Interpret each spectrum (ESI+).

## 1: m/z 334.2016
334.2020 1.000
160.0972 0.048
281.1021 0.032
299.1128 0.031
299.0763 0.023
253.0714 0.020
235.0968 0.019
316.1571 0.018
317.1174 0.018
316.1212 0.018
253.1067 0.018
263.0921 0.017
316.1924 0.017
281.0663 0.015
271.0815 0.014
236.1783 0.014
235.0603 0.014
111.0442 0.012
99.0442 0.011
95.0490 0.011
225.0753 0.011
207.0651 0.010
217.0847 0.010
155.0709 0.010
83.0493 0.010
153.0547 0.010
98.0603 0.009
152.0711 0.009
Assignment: Ion formula probably C19H28NO4+. A better scan would help confirm this. RT = 0.7 min

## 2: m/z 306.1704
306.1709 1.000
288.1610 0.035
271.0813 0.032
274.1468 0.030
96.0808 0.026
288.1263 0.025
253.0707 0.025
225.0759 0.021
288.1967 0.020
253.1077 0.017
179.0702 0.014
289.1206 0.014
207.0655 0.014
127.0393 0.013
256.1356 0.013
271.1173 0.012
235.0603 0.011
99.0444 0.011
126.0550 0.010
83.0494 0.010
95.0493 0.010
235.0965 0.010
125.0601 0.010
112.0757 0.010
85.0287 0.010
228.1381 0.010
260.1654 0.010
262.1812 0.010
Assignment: Ion formula C17H24NO4+; adduct and structure open. RT = 0.7 min

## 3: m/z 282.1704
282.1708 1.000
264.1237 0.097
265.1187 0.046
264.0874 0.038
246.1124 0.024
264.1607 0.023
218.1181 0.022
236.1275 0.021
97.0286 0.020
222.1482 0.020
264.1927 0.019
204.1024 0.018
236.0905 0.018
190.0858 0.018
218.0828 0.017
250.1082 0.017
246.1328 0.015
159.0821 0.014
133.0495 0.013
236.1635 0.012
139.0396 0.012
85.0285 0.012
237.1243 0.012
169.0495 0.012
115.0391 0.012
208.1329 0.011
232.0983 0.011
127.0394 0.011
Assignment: Ion formula C15H24NO4+; adduct and structure open. A better scan would help confirm this. RT = 0.7 min

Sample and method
Source given for the study: environmental samples
Acquired on: Q Exactive
Preparation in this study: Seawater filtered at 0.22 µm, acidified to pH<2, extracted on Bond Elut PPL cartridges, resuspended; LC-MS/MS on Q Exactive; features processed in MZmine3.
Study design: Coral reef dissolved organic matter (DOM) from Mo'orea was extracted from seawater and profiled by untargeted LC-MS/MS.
Setting: coral reef, Mo'orea
Material: seawater DOM (PPL extract)
Method: Q Exactive LC-MS/MS, PPL extract
Project: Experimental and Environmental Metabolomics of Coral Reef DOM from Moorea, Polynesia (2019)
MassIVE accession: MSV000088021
